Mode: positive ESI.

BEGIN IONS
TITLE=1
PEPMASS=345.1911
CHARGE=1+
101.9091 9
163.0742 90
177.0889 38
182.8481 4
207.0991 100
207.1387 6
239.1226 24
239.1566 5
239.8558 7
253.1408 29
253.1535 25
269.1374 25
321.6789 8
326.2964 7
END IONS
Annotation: Tentative composition C13H25N6O5+. May be an in-source fragment. Eluted at 150 s.
Assigned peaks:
- 269.1374: C12H19N3O4+•
- 253.1535: C11H19N5O2+•
- 253.1408: C10H17N6O2+
- 207.0991: C10H13N3O2+•
- 177.0889: C7H9N6+

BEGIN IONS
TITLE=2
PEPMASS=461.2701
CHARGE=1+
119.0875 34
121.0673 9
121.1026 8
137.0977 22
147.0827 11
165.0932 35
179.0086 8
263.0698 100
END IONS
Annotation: Candidate ion formulas, none certain: C22H41N2O6S+, score 0.09. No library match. Eluted at 251 s.

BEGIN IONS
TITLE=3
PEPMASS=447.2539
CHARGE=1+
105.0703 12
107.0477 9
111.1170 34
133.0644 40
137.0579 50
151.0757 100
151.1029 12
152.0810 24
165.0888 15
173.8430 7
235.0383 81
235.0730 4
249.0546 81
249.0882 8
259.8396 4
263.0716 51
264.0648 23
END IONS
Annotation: Fragments with one fitting formula: 111.1170 C8H15+, 105.0703 C8H9+. No formula scored well. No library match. Eluted at 243 s.

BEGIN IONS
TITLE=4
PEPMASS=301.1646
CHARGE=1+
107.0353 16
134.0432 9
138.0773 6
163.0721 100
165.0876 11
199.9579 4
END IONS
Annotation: Ion C11H21N6O4+, likely [M+H]+ of C11H20N6O4; structure open. A better scan would help confirm this. Eluted at 125 s.
Chance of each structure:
- COCNc1nc(N(CO)COC)nc(N(CO)COC)n1 as [M+H-H2O]+ (15%)
- COCNc1nc(NC(C)=O)nc(N(COC)COC)n1 as [M+H]+ (6%)
- COCN(CO)c1nc(NCO)nc(N(COC)COC)n1 as [M+H-H2O]+ (5%)
- COCNc1nc(N(C)COC)nc(N(C=O)COC)n1 as [M+H]+ (3%)
- something else (71%)
Assigned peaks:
- 138.0773: C5H8N5+
- 107.0353: C4H3N4+

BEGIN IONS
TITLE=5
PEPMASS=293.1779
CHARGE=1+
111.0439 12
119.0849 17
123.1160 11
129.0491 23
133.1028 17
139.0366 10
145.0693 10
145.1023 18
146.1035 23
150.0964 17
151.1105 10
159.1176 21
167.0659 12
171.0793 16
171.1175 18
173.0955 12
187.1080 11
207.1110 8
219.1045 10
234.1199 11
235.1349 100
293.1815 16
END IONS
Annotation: Tentative composition C17H25O4+. A better scan would help confirm this. Eluted at 192 s.

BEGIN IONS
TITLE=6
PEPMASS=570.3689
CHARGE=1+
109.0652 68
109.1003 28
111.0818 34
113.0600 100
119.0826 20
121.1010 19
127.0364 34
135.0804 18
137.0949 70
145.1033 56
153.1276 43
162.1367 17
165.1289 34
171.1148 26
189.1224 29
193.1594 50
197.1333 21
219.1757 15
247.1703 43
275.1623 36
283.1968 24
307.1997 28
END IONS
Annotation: Fragments with one fitting formula: 153.1276 C10H17O+, 121.1010 C9H13+, 109.0652 C7H9O+. No formula scored well. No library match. Eluted at 186 s.

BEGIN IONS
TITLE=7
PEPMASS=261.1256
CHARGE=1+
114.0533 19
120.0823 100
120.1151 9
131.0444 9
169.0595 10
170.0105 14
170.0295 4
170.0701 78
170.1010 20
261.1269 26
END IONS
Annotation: The ion is C14H17N2O3+. A better scan would help confirm this. Eluted at 107 s.

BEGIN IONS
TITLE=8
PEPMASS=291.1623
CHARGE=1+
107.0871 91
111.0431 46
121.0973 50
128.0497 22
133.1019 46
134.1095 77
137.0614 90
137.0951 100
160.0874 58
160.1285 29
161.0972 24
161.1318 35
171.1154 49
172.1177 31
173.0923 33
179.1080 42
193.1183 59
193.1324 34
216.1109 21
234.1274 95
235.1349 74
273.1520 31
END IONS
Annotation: The ion is C17H23O4+. A better scan would help confirm this. Eluted at 200 s.

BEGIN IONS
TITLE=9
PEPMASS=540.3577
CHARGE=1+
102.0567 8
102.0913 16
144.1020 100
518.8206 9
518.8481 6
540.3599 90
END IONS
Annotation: Candidate ion formulas, none certain: C26H54NO8S+, score 0.09. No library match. Eluted at 177 s.

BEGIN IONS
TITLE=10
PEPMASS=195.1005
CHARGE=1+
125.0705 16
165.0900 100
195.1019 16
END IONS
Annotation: Tentative composition C9H16NaO3+. A better scan would help confirm this. Eluted at 119 s.

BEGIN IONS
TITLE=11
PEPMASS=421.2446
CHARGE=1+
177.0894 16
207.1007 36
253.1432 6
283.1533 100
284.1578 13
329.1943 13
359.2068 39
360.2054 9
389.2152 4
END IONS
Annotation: [M+H]+ of C16H32N6O7, probably COCOCN(COC)c1nc(N(COC)COC)nc(N(COC)COC)n1. Eluted at 172 s.
Chance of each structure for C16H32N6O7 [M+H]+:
- COCOCN(COC)c1nc(N(COC)COC)nc(N(COC)COC)n1 (72%)
- something else (28%)
Assigned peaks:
- 389.2152: C15H29N6O6+
- 207.1007: C12H15O3+

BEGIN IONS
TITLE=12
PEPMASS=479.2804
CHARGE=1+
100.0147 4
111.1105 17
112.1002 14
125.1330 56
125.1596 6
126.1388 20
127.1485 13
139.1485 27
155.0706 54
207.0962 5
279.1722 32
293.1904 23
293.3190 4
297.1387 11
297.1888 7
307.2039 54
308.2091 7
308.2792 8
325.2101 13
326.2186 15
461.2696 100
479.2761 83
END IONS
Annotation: Tentative composition C30H39O5+. Eluted at 202 s.
Chance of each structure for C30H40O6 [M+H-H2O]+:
- Absinthin, CC1=CC2C3C4C(=C(C)C3C13C1OC(=O)C(C)C1CCC(C)(O)C23)C1OC(=O)C(C)C1CCC4(C)O (10%)
- something else (90%)
Assigned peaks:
- 479.2761: C30H39O5+ (precursor)
- 461.2696: C30H37O4+
- 307.2039: C22H27O+
- 293.1904: C21H25O+
- 279.1722: C20H23O+
- 155.0706: C8H11O3+
- 139.1485: C10H19+
- 127.1485: C9H19+
- 125.1330: C9H17+

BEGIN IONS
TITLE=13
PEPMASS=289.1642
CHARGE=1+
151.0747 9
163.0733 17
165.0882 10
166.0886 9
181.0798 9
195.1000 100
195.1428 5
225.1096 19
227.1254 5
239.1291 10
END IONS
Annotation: Ion C10H21N6O4+, likely [M+H]+ of C10H20N6O4; structure open. Eluted at 102 s.
Chance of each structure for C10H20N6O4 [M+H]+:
- COCNc1nc(NCOC)nc(N(CO)COC)n1 (33%)
- COCN(CO)c1nc(N)nc(N(COC)COC)n1 (23%)
- something else (44%)
Assigned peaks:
- 227.1254: C8H15N6O2+
- 225.1096: C8H13N6O2+
- 163.0733: C8H9N3O+•

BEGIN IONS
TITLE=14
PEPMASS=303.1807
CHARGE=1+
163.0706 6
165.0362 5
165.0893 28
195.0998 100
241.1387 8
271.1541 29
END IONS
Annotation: Tentative composition C11H23N6O4+. Likely class: Triazines. Eluted at 115 s.
Assigned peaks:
- 241.1387: C9H17N6O2+
- 195.0998: C9H13N3O2+•
- 163.0706: C5H11N2O4+

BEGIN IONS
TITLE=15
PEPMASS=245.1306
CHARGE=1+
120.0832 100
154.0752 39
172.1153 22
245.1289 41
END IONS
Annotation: Tentative composition C14H17N2O2+. A better scan would help confirm this. Some main peaks are unassigned, so the spectrum may be mixed. Eluted at 124 s.

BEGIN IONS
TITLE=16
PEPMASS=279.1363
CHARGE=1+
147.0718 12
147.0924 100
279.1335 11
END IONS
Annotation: [M+H]+ of C14H18N2O4; best candidate, uncertain: alpha-ribazole, Cc1cc2ncn(C3OC(CO)C(O)C3O)c2cc1C. A better scan would help confirm this. Eluted at 97 s.
Chance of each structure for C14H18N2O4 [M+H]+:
- alpha-ribazole, Cc1cc2ncn(C3OC(CO)C(O)C3O)c2cc1C (68%)
- something else (32%)
Assigned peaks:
- 279.1335: C14H19N2O4+ (precursor)
- 147.0924: C9H11N2+

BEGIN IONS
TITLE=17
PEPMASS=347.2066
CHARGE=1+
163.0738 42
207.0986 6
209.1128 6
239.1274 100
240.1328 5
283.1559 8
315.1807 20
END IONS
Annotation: [M+H]+ of C13H26N6O5; best candidate, uncertain: COCNc1nc(N(COC)COC)nc(N(COC)COC)n1. Likely class: Triazines. Eluted at 143 s.
Chance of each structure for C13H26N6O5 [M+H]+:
- COCNc1nc(N(COC)COC)nc(N(COC)COC)n1 (68%)
- something else (32%)
Assigned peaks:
- 239.1274: C11H17N3O3+•
- 209.1128: C7H17N2O5+
- 207.0986: C7H15N2O5+
- 163.0738: C8H9N3O+•

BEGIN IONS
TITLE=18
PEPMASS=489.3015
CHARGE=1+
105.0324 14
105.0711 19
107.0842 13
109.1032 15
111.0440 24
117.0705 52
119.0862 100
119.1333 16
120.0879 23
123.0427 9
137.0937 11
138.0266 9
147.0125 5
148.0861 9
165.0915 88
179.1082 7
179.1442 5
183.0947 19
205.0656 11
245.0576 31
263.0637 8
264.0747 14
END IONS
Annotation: Fragments with one fitting formula: 148.0861 C8H10N3+, 119.0862 C9H11+, 117.0705 C9H9+. No formula scored well. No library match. Eluted at 277 s.

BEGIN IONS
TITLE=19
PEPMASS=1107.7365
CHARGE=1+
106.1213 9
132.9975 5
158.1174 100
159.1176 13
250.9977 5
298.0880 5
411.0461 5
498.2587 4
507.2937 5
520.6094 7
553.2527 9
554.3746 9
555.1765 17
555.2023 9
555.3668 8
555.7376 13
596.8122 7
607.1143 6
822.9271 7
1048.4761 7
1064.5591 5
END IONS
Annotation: Ion C60H103N2O16+, likely [2M+H]+ of C30H51NO8; structure open. This ion alone may not settle the call. Eluted at 183 s.
Assigned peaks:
- 159.1176: C12H15+
- 158.1174: C8H16NO2+

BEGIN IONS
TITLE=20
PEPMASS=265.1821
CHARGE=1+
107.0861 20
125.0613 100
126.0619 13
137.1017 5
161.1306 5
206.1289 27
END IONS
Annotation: Tentative composition C16H25O3+. A better scan would help confirm this. Some main peaks are unassigned, so the spectrum may be mixed. Eluted at 207 s.

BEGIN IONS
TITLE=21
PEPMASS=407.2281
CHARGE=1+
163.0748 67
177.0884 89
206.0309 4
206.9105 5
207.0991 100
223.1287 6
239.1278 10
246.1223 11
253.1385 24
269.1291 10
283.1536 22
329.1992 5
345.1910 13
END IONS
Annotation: Ion C15H31N6O7+, likely [M+H]+ of C15H30N6O7; structure open. Eluted at 153 s.
Chance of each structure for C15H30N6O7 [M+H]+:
- COCOCN(COC)c1nc(N(CO)COC)nc(N(COC)COC)n1 (49%)
- something else (51%)
Assigned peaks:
- 283.1536: C13H21N3O4+•
- 253.1385: C9H21N2O6+
- 246.1223: C13H16N3O2+
- 207.0991: C8H11N6O+
- 206.0309: C7H4N5O3+
- 177.0884: C7H9N6+
- 163.0748: C10H11O2+

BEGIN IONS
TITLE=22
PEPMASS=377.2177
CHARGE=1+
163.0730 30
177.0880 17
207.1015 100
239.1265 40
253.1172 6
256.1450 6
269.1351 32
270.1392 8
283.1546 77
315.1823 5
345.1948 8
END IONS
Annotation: [M+H]+ of C14H28N6O6, probably COCN(CO)c1nc(N(COC)COC)nc(N(COC)COC)n1. Eluted at 145 s.
Chance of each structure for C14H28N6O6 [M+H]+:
- COCN(CO)c1nc(N(COC)COC)nc(N(COC)COC)n1 (76%)
- COCN(COC)c1nc(N(COC)COC)nc(N(COC)OC)n1 (5%)
- something else (19%)
Assigned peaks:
- 269.1351: C12H19N3O4+•
- 253.1172: C12H17N2O4+
- 163.0730: C6H7N6+

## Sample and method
Sample origin: Salinispora mooreana
Instrument: 6520 Quadrupole Time-of-Flight LC/MS
Sample: medium: A1 medium; setting: isolation site: Red sea; extract: ethyl acetate; strain: CNY_646; time: day 7
Dataset: Salinispora chemotyping project
Accession: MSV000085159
